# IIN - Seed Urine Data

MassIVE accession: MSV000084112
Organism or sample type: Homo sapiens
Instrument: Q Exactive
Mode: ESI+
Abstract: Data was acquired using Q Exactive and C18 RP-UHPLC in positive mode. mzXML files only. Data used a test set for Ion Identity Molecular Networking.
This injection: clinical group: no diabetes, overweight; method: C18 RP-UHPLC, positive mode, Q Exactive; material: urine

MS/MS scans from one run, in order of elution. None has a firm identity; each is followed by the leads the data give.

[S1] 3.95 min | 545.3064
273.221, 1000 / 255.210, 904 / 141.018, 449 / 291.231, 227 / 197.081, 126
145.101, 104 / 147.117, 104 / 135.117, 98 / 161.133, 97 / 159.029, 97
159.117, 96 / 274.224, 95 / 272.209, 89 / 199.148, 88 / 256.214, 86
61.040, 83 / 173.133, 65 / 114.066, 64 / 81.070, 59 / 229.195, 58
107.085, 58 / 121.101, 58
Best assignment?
Small ions: 173.133 C13H17+, 161.133 C12H17+, 159.117 C12H15+, 147.117 C11H15+, 145.101 C11H13+, 135.117 C10H15+, 121.101 C9H13+, 114.066 C4H8N3O+, 107.085 C8H11+, 81.070 C6H9+.

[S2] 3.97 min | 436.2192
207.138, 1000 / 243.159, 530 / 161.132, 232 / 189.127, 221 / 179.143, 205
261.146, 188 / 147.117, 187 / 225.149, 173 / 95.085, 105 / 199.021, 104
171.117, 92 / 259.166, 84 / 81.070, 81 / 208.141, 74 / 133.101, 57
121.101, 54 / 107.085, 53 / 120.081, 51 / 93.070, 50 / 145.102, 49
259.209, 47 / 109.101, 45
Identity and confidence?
Small ions: 171.117 C13H15+, 161.132 C12H17+, 147.117 C11H15+, 133.101 C10H13+, 121.101 C9H13+, 120.081 C8H10N+, 107.085 C8H11+, 95.085 C7H11+, 93.070 C7H9+, 81.070 C6H9+.

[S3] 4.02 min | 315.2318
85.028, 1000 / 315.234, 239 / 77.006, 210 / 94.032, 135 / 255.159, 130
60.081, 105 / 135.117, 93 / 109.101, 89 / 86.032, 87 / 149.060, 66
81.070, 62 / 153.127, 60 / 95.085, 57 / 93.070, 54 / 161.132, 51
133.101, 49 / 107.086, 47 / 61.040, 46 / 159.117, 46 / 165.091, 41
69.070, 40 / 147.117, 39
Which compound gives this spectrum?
Ion formula probably C21H31O2+. Confidence 0.78.
Chance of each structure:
- Alfaxalone, CC(=O)C1CCC2C3CCC4CC(O)CCC4(C)C3C(=O)CC12C as [M+H-H2O]+ (0.09)
- 16-Dehydropregnenolone, CC(=O)C1=CCC2C3CC=C4CC(O)CCC4(C)C3CCC12C as [M+H]+ (0.05)
- Tetrahydrodeoxycortisol, CC12CCC(O)CC1CCC1C2CCC2(C)C1CCC2(O)C(=O)CO as [M+H-2H2O]+ (0.03)
- none of these (0.83)
Annotated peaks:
- m/z 81.070 C6H9+
- m/z 85.028 C4H5O2+
- m/z 93.070 C7H9+
- m/z 95.085 C7H11+
- m/z 107.086 C8H11+
- m/z 109.101 C8H13+
- m/z 133.101 C10H13+
- m/z 135.117 C10H15+
- m/z 149.060 C9H9O2+
- m/z 153.127 C10H17O+
- m/z 159.117 C12H15+
- m/z 161.132 C12H17+
- m/z 165.091 C10H13O2+
- m/z 315.234 C21H31O2+ precursor

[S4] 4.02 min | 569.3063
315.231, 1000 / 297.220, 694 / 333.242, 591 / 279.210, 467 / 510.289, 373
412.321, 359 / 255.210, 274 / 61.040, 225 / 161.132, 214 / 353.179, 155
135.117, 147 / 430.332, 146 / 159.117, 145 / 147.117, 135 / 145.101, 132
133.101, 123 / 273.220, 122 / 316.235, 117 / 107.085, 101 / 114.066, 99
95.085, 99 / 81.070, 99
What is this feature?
Candidate ion formulas, none certain: C28H45N2O10+ 0.37. Small ions: 161.132 C12H17+, 159.117 C12H15+, 147.117 C11H15+, 145.101 C11H13+, 135.117 C10H15+, 133.101 C10H13+, 114.066 C4H8N3O+, 107.085 C8H11+, 95.085 C7H11+, 81.070 C6H9+.

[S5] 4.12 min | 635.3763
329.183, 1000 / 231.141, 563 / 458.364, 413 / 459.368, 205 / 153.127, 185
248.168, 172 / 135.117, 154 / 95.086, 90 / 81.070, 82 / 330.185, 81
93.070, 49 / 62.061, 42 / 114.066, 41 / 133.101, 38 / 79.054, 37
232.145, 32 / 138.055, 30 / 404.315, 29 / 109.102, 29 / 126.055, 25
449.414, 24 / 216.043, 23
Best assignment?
Small ions: 135.117 C10H15+, 95.086 C7H11+, 81.070 C6H9+.

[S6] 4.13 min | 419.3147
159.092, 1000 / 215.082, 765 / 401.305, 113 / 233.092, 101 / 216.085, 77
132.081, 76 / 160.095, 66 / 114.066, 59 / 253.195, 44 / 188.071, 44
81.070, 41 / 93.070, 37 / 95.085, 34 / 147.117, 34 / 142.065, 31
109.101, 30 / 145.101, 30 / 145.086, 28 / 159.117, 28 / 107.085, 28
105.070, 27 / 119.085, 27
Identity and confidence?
Neutral losses: H2O to 401.305. Small ions: 159.092 C10H11N2+, 132.081 C9H10N+, 114.066 C4H8N3O+.

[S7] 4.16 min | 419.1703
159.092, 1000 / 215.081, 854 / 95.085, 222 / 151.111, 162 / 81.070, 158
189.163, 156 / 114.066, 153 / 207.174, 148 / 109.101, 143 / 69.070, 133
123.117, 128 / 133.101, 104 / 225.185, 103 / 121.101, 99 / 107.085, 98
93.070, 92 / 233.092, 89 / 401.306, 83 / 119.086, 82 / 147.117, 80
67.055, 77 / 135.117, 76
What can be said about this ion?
Candidate ion formulas, none certain: C23H23N4O4+ 0.33. Small ions: 159.092 C10H11N2+, 147.117 C11H15+, 135.117 C10H15+, 133.101 C10H13+, 123.117 C9H15+, 121.101 C9H13+, 119.086 C9H11+, 109.101 C8H13+, 107.085 C8H11+, 95.085 C7H11+, 93.070 C7H9+, 81.070 C6H9+, 69.070 C5H9+, 67.055 C5H7+.

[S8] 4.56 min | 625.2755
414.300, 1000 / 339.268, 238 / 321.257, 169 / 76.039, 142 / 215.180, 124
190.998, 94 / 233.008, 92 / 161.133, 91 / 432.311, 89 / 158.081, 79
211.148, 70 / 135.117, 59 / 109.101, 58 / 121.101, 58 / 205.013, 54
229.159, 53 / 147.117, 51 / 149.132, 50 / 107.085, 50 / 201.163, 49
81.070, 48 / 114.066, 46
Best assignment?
Small ions: 161.133 C12H17+, 158.081 C7H12NO3+, 147.117 C11H15+, 135.117 C10H15+, 121.101 C9H13+, 109.101 C8H13+, 76.039 C2H6NO2+.

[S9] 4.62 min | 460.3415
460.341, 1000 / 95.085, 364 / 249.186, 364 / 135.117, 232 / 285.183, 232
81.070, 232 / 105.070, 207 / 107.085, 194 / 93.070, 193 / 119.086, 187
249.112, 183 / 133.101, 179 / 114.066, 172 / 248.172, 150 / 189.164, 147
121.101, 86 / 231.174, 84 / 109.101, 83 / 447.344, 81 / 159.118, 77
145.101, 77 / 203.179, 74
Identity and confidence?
Ion formula probably C28H46NO4+. Confidence 0.78.
Annotated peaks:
- m/z 81.070 C6H9+
- m/z 93.070 C7H9+
- m/z 95.085 C7H11+
- m/z 105.070 C8H9+
- m/z 107.085 C8H11+
- m/z 109.101 C8H13+
- m/z 119.086 C9H11+
- m/z 121.101 C9H13+
- m/z 133.101 C10H13+
- m/z 135.117 C10H15+
- m/z 145.101 C11H13+
- m/z 159.118 C12H15+
- m/z 189.164 C14H21+
- m/z 203.179 C15H23+
- m/z 231.174 C16H23O+
- m/z 249.112 C14H17O4+
- m/z 249.186 C16H25O2+
- m/z 285.183 C19H25O2+
- m/z 460.341 C28H46NO4+ precursor

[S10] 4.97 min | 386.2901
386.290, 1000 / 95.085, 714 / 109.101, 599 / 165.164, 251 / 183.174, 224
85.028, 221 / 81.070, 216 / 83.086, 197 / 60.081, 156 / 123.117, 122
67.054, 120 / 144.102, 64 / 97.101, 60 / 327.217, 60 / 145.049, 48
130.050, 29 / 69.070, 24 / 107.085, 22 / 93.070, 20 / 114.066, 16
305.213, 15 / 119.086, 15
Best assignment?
Ion C21H40NO5+, likely [M+H]+ of C21H39NO5; structure open. Confidence 0.83.
Annotated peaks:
- m/z 60.081 C3H10N+
- m/z 67.054 C5H7+
- m/z 81.070 C6H9+
- m/z 83.086 C6H11+
- m/z 85.028 C4H5O2+
- m/z 95.085 C7H11+
- m/z 97.101 C7H13+
- m/z 109.101 C8H13+
- m/z 123.117 C9H15+
- m/z 144.102 C7H14NO2+
- m/z 145.049 C6H9O4+
- m/z 165.164 C12H21+
- m/z 183.174 C12H23O+
- m/z 327.217 C18H31O5+
- m/z 386.290 C21H40NO5+ precursor

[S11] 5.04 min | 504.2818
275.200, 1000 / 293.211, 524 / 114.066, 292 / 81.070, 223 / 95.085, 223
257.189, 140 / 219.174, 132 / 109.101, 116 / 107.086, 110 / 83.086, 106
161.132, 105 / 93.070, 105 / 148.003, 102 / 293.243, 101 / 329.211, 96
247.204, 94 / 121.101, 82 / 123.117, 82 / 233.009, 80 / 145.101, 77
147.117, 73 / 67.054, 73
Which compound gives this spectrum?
Ion C24H42NO10+, likely [M+NH4]+ of C24H38O10; structure open. Confidence 0.88.
Annotated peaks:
- m/z 67.054 C5H7+
- m/z 81.070 C6H9+
- m/z 83.086 C6H11+
- m/z 93.070 C7H9+
- m/z 95.085 C7H11+
- m/z 107.086 C8H11+
- m/z 109.101 C8H13+
- m/z 121.101 C9H13+
- m/z 123.117 C9H15+
- m/z 145.101 C11H13+
- m/z 147.117 C11H15+
- m/z 161.132 C12H17+
- m/z 219.174 C15H23O+
- m/z 247.204 C17H27O+
- m/z 257.189 C18H25O+
- m/z 275.200 C18H27O2+
- m/z 293.211 C18H29O3+
- m/z 329.211 C21H29O3+

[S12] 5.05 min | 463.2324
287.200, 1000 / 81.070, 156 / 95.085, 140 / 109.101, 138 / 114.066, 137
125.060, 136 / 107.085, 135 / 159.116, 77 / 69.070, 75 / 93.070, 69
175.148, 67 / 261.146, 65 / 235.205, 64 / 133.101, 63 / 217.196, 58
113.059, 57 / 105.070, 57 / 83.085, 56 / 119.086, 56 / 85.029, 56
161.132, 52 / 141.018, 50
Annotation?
Ion formula probably C25H35O8+. Confidence 0.81.
Annotated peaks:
- m/z 69.070 C5H9+
- m/z 81.070 C6H9+
- m/z 83.085 C6H11+
- m/z 85.029 C4H5O2+
- m/z 93.070 C7H9+
- m/z 95.085 C7H11+
- m/z 105.070 C8H9+
- m/z 107.085 C8H11+
- m/z 109.101 C8H13+
- m/z 113.059 C6H9O2+
- m/z 119.086 C9H11+
- m/z 125.060 C7H9O2+
- m/z 133.101 C10H13+
- m/z 141.018 C6H5O4+
- m/z 159.116 C12H15+
- m/z 161.132 C12H17+
- m/z 175.148 C13H19+
- m/z 217.196 C16H25+
- m/z 235.205 C16H27O+
- m/z 287.200 C19H27O2+

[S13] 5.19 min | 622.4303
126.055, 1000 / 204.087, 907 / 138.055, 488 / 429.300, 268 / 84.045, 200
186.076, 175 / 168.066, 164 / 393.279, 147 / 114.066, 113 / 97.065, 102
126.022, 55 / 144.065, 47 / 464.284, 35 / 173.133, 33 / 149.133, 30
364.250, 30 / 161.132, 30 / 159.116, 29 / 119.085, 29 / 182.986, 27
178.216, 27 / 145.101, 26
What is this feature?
Ion C35H60NO8+, likely [M+H]+ of C35H59NO8; structure open. Likely class: Steroids and steroid derivatives. Confidence 0.84.
Annotated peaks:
- m/z 84.045 C4H6NO+
- m/z 97.065 C6H9O+
- m/z 126.055 C6H8NO2+
- m/z 138.055 C7H8NO2+
- m/z 144.065 C6H10NO3+
- m/z 168.066 C8H10NO3+
- m/z 186.076 C8H12NO4+
- m/z 204.087 C8H14NO5+
- m/z 429.300 C27H41O4+

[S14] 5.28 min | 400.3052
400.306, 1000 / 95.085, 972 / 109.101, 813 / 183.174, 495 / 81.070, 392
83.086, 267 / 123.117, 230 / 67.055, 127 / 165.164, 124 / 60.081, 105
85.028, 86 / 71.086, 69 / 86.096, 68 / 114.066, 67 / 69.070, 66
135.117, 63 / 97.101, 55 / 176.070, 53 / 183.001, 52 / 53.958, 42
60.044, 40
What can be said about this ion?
Ion formula probably C22H42NO5+. Confidence 0.78.
Annotated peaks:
- m/z 60.044 C2H6NO+
- m/z 60.081 C3H10N+
- m/z 67.055 C5H7+
- m/z 69.070 C5H9+
- m/z 71.086 C5H11+
- m/z 81.070 C6H9+
- m/z 83.086 C6H11+
- m/z 85.028 C4H5O2+
- m/z 86.096 C5H12N+
- m/z 95.085 C7H11+
- m/z 97.101 C7H13+
- m/z 109.101 C8H13+
- m/z 123.117 C9H15+
- m/z 135.117 C10H15+
- m/z 165.164 C12H21+
- m/z 176.070 C10H10NO2+
- m/z 183.174 C12H23O+
- m/z 400.306 C22H42NO5+ precursor

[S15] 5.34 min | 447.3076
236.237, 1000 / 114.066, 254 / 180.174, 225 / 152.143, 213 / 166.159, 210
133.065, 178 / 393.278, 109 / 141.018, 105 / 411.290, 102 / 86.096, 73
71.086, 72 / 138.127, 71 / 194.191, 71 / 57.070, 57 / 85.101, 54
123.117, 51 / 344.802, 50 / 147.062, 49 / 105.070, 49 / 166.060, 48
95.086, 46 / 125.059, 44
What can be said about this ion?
Ion formula probably C27H43O5+. A better scan would help confirm this. Some main peaks are unassigned, so the spectrum may be mixed.
